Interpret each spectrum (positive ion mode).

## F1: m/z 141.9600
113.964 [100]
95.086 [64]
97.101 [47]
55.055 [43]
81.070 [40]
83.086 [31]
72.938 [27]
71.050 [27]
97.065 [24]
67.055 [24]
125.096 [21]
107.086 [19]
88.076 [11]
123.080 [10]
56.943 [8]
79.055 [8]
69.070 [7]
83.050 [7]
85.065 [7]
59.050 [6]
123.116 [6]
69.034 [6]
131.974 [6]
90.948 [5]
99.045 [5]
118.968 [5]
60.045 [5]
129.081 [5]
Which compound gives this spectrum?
No formula scored well. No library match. RT 280 s.

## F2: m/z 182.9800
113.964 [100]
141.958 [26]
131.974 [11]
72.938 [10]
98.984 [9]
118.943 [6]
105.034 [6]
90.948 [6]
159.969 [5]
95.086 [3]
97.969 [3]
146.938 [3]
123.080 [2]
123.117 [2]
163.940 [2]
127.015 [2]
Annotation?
Likely inorganic or metal-containing ion. RT 283 s.

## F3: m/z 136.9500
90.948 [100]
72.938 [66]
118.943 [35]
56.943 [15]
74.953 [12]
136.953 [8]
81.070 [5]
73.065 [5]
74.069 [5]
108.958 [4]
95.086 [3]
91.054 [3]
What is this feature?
Likely inorganic or metal-containing ion. RT 284 s.

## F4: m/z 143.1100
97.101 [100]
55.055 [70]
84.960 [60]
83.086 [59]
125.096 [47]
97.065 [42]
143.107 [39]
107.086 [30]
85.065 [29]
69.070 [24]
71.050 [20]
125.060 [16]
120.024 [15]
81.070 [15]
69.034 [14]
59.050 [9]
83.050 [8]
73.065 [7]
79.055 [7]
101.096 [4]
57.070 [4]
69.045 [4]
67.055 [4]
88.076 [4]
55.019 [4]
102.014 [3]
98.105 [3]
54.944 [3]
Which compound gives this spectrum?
No formula scored well. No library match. RT 282 s.

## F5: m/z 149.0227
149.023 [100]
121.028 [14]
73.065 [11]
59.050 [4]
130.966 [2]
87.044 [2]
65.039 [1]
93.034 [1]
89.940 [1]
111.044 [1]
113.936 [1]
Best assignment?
The ion is C8H5O3+. RT 279 s.

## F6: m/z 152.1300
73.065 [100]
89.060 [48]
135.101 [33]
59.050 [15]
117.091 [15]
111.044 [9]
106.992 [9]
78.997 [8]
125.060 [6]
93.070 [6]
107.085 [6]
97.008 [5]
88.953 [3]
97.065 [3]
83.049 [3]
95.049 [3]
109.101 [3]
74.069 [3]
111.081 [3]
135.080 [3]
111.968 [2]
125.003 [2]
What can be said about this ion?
By mass alone: 107.085 C8H11+, 93.070 C7H9+. No formula scored well. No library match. RT 278 s.

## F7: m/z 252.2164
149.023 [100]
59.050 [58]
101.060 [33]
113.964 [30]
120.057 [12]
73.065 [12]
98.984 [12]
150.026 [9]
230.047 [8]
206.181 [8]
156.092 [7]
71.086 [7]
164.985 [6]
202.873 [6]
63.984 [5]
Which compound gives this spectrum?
No formula scored well. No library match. RT 283 s.

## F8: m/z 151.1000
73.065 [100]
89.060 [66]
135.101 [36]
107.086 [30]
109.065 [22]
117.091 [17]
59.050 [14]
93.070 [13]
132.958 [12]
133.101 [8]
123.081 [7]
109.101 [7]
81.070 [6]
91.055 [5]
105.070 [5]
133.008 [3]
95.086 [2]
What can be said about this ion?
By mass alone: 109.101 C8H13+, 107.086 C8H11+, 93.070 C7H9+, 81.070 C6H9+. No formula scored well. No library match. RT 287 s.

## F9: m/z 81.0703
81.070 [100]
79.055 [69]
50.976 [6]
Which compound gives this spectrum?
The ion is C6H9+. A better scan would help confirm this. RT 279 s.

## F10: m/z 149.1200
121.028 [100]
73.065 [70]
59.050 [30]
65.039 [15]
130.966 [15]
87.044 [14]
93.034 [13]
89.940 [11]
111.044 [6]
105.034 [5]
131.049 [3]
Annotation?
No formula scored well. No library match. RT 287 s.

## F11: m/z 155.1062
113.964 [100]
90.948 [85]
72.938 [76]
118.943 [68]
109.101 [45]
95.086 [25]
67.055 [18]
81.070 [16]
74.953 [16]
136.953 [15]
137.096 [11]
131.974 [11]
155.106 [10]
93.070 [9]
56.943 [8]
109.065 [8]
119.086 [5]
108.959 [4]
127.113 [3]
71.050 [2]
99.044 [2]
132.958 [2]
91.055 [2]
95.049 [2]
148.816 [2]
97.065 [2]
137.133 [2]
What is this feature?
Likely formula C9H14O2 ([M+H]+, ion C9H15O2+). Some main peaks are unassigned, so the spectrum may be mixed. RT 287 s.

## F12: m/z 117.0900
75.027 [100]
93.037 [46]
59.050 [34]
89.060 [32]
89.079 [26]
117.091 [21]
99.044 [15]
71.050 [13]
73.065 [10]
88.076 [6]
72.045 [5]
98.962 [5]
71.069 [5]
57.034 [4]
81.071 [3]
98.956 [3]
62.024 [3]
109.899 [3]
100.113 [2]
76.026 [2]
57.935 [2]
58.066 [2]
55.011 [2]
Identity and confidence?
Likely formula C6H12O2 ([M+H]+, ion C6H13O2+). Some main peaks are unassigned, so the spectrum may be mixed. RT 280 s.

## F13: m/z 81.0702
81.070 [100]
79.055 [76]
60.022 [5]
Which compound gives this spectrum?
Ion formula probably C6H9+. RT 290 s.

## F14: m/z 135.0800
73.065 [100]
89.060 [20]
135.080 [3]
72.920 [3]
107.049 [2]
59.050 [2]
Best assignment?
The ion is C9H11O+. RT 285 s.

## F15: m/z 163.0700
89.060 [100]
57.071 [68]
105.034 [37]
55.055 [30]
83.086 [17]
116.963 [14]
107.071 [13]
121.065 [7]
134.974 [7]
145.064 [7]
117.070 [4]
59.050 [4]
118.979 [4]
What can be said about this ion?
By mass alone: 89.060 C4H9O2+. Often a marker: 89.060 (polyethylene glycol unit); isomers are possible. No formula scored well. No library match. RT 283 s.

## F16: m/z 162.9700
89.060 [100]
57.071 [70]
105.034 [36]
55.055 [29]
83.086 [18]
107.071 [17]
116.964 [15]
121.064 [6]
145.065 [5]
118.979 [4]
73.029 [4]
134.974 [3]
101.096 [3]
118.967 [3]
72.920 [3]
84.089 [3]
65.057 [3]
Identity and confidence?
No formula scored well. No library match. RT 288 s.

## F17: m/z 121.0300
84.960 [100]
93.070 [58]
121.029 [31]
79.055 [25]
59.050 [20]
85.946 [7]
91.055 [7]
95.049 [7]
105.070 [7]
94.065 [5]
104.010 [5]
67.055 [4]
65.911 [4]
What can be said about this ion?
Ion formula probably C7H5O2+. Some main peaks are unassigned, so the spectrum may be mixed. RT 282 s.

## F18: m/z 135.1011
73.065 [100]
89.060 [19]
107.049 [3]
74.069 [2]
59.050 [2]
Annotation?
Likely 2-(2-Ethoxyethoxy)ethanol, CCOCCOCCO (C6H14O3, [M+H]+). Class: Organooxygen compounds. RT 284 s.
Peaks: 89.060 = C4H9O2+; 73.065 = C4H9O+ (*CCOCC)
Possible structures for C6H14O3 [M+H]+ (probability): 2-(2-Ethoxyethoxy)ethanol, CCOCCOCCO (0.80); not listed (0.20)

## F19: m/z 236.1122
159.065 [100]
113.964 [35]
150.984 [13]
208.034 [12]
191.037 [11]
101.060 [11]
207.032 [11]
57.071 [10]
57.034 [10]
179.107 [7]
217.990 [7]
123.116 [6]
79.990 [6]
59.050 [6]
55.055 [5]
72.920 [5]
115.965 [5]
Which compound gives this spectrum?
Tentatively triacetin, CC(=O)OCC(COC(C)=O)OC(C)=O (C9H14O6, [M+NH4]+). RT 281 s.
Peaks: 159.065 = C7H11O4+; 101.060 = C5H9O2+; 59.050 = C3H7O+; 57.071 = C4H9+; 57.034 = C3H5O+; 55.055 = C4H7+
Possible structures for C9H14O6 [M+NH4]+ (probability): triacetin, CC(=O)OCC(COC(C)=O)OC(C)=O (0.56); 1,1-diacetyloxypropan-2-yl acetate, CC(=O)OC(C)C(OC(C)=O)OC(C)=O (0.08); not listed (0.36)

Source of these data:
Organisms in the study include: Bacteria, Fungi
Instrument: Q Exactive Plus
Preparation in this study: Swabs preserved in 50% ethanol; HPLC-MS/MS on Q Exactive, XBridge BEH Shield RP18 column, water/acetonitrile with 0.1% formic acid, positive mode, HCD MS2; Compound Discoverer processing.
Material: building material coupon swab
Setting: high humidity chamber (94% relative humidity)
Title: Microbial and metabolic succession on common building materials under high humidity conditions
